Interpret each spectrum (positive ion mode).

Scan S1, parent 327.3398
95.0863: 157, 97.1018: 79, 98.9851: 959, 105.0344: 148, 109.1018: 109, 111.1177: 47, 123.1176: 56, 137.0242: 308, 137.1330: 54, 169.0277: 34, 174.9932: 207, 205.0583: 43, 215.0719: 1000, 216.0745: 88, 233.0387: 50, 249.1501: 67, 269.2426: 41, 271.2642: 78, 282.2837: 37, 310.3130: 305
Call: The ion is C20H43N2O+. This scan alone may not settle the call. Observed at 35.3 min.

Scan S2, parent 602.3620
166.0236: 267 = C4H5N3NaO3+, 178.0243: 5, 219.1759: 163 = C15H23O+, 241.1588: 21 = C15H22NaO+, 321.2115: 9, 384.1920: 207 = C19H27N3NaO4+, 602.3607: 1000 = C34H49N3NaO5+ (precursor)
Call: Tentatively Cn1c(=O)n(Cc2cc(C(C)(C)C)c(O)c(C(C)(C)C)c2)c(=O)n(Cc2cc(C(C)(C)C)c(O)c(C(C)(C)C)c2)c1=O or a related isomer (C34H49N3O5, [M+Na]+). Class: Benzene and substituted derivatives. Observed at 35.6 min.
Candidates for C34H49N3O5 [M+Na]+, with the chance of each: 0.46 Cn1c(=O)n(Cc2cc(C(C)(C)C)c(O)c(C(C)(C)C)c2)c(=O)n(Cc2cc(C(C)(C)C)c(O)c(C(C)(C)C)c2)c1=O | 0.54 other

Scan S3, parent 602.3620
166.0513: 367 = C8H8NO3+, 199.1631: 16, 219.0689: 57, 220.0079: 14, 241.1873: 34, 244.1743: 17, 300.0793: 13, 321.1613: 98, 346.2409: 15, 357.2226: 13, 384.1728: 1000, 385.3046: 150, 441.4469: 10, 467.4316: 29, 497.5008: 33, 515.5414: 14, 539.4069: 184, 544.6868: 28, 546.2081: 111, 547.2667: 40, 555.4672: 21, 567.3132: 119, 571.6061: 15, 574.3779: 11, 584.4316: 60, 585.4839: 101, 593.6260: 88, 596.0631: 12
Call: Likely Cn1c(=O)n(Cc2cc(C(C)(C)C)c(O)c(C(C)(C)C)c2)c(=O)n(Cc2cc(C(C)(C)C)c(O)c(C(C)(C)C)c2)c1=O (C34H49N3O5, [M+Na]+). Class: Benzene and substituted derivatives. This scan alone may not settle the call. Observed at 35.6 min.
Candidates for C34H49N3O5 [M+Na]+, with the chance of each: 0.73 Cn1c(=O)n(Cc2cc(C(C)(C)C)c(O)c(C(C)(C)C)c2)c(=O)n(Cc2cc(C(C)(C)C)c(O)c(C(C)(C)C)c2)c1=O | 0.27 other

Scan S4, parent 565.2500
159.0820: 94 = C11H11O+, 193.0418: 73, 202.7615: 36, 213.1658: 47 = C16H21+, 215.1446: 255 = C15H19O+, 223.0533: 284 = C11H12O3P+, 241.0636: 37, 243.1769: 51 = C17H23O+, 248.7961: 29, 257.0683: 27, 271.2077: 404 = C19H27O+, 279.1167: 552 = C15H20O3P+, 280.8790: 29, 282.2814: 79, 299.3086: 63, 309.3304: 70, 310.3120: 63, 327.3394: 76, 335.1792: 292 = C19H28O3P+, 377.0955: 83 = C15H23O7P2+, 453.1270: 389 = C21H27O7P2+, 509.1890: 1000 = C25H35O7P2+, 565.2532: 815 = C29H43O7P2+ (precursor)
Call: Best ion formula, uncertain: C29H43O7P2+. Observed at 35.9 min.

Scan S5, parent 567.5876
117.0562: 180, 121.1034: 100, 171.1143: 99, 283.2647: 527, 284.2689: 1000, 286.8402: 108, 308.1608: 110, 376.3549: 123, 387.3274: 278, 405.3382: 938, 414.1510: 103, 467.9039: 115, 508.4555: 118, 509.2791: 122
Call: By mass alone: 171.1143 C8H15N2O2+, 117.0562 C5H9O3+. Observed at 36.0 min.

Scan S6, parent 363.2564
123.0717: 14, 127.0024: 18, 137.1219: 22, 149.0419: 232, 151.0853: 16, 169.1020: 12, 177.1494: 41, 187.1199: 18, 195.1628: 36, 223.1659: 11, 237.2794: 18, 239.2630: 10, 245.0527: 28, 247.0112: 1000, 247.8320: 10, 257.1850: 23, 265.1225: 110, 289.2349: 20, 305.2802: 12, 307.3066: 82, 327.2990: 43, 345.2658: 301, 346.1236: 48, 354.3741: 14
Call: The ion is C22H35O4+. This scan alone may not settle the call. Some main peaks are unassigned, so the spectrum may be mixed. Observed at 36.1 min.

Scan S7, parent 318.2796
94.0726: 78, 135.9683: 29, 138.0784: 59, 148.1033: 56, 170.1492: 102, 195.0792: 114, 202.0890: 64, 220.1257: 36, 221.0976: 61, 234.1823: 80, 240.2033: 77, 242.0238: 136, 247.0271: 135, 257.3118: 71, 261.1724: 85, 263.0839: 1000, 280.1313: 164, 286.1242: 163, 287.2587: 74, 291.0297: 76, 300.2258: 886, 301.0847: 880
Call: Best ion formula, uncertain: C19H37NNaO+. Another ion of the same compound would help confirm this. Some main peaks are unassigned, so the spectrum may be mixed. Observed at 36.2 min.

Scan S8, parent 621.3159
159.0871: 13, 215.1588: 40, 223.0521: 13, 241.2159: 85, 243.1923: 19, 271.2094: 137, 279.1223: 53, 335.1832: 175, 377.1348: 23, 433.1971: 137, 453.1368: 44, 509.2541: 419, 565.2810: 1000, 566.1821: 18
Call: The ion is C33H51O7P2+. This scan alone may not settle the call. Observed at 36.5 min.

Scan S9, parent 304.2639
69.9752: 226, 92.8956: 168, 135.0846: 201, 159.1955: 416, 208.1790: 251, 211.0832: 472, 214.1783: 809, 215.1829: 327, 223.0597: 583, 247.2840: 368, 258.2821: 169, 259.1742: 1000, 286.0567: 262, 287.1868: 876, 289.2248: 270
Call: The ion is C18H35NNaO+. Another ion of the same compound would help confirm this. Observed at 37.1 min.

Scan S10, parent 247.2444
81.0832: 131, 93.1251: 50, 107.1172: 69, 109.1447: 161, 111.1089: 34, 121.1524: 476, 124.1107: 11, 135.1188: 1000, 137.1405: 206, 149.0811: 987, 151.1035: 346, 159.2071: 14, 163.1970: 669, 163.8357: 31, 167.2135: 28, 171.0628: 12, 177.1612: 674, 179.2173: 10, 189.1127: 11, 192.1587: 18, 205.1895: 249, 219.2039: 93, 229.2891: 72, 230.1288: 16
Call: The ion is C18H31+. This scan alone may not settle the call. Some main peaks are unassigned, so the spectrum may be mixed. Observed at 37.1 min.

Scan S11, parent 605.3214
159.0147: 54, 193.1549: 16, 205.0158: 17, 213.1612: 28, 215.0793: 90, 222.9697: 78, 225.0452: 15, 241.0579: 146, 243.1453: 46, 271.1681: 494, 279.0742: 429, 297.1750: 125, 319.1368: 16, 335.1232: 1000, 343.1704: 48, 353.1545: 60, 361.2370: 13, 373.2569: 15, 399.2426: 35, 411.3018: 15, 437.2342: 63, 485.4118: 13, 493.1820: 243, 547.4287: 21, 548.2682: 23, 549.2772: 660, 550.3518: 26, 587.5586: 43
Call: The ion is C33H51O6P2+. This scan alone may not settle the call. Some main peaks are unassigned, so the spectrum may be mixed. Observed at 37.3 min.

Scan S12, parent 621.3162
159.0246: 14, 215.0897: 30, 223.0189: 13, 241.1769: 82, 243.1138: 22, 271.1973: 139, 279.0790: 58 = C7H21O7P2+, 295.1250: 10, 335.1558: 172 = C15H29O4P2+, 377.0889: 20, 433.1565: 149 = C19H31O7P2+, 453.1288: 45, 509.1601: 431, 509.7893: 20, 565.2503: 1000 = C29H43O7P2+, 566.1335: 20
Call: C33H51O7P2+; most likely C33H50O7P2 as [M+H]+. No structure assigned. Class: Benzene and substituted derivatives. This scan alone may not settle the call. Observed at 37.7 min.
Candidates for C33H50O7P2 [M+H]+, with the chance of each: 0.29 CC(C)(C)c1ccc(OP2OCC3(CO2)COP(=O)(Oc2ccc(C(C)(C)C)cc2C(C)(C)C)OC3)c(C(C)(C)C)c1 | 0.03 CC(C)(C)c1ccc(OP2(=O)OCC3(CO2)COP(=O)(c2ccc(C(C)(C)C)cc2C(C)(C)C)OC3)c(C(C)(C)C)c1 (in silico) | 0.68 other

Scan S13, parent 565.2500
155.0529: 21, 159.0814: 86 = C11H11O+, 167.8675: 18, 175.0179: 24, 180.1075: 21, 193.0419: 51, 213.1654: 35, 215.1445: 207 = C15H19O+, 223.0533: 251 = C11H12O3P+, 241.0622: 36, 243.1772: 45 = C17H23O+, 271.2076: 333 = C19H27O+, 277.0390: 22, 279.1166: 455 = C15H20O3P+, 282.2805: 30, 299.3110: 39, 327.3407: 53, 335.1797: 308 = C19H28O3P+, 375.2563: 20, 377.0938: 99 = C15H23O7P2+, 382.4236: 28, 397.0605: 50, 403.6906: 18, 444.3828: 21, 453.1281: 304 = C21H27O7P2+, 509.1888: 1000 = C25H35O7P2+, 565.2516: 852 = C29H43O7P2+ (precursor)
Call: Best ion formula, uncertain: C29H43O7P2+. Observed at 38.1 min.

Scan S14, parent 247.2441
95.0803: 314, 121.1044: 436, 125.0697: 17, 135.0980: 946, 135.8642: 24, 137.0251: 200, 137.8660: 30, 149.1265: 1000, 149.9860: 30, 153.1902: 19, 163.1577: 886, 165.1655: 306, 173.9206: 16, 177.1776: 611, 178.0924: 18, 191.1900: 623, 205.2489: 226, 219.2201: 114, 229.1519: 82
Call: The ion is C18H31+. This scan alone may not settle the call. Some main peaks are unassigned, so the spectrum may be mixed. Observed at 38.2 min.

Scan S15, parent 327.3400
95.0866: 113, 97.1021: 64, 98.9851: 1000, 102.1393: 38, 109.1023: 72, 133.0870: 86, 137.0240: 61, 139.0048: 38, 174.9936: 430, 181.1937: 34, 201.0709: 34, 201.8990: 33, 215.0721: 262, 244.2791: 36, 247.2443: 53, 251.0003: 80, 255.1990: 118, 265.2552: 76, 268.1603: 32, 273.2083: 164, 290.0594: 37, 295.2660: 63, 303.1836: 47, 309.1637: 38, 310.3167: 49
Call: By mass alone: 109.1023 C8H13+, 97.1021 C7H13+, 95.0866 C7H11+. Observed at 38.9 min.

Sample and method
Species: Mus musculus
Mass spectrometer: LTQ Orbitrap Velos
Preparation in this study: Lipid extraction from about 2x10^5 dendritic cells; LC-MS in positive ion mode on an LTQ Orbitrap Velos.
This injection: method: lipidomics, positive mode, LTQ Orbitrap Velos; material: dendritic cells; treatment: West Nile virus wild type (WNV-NY); time: 24 h
Project: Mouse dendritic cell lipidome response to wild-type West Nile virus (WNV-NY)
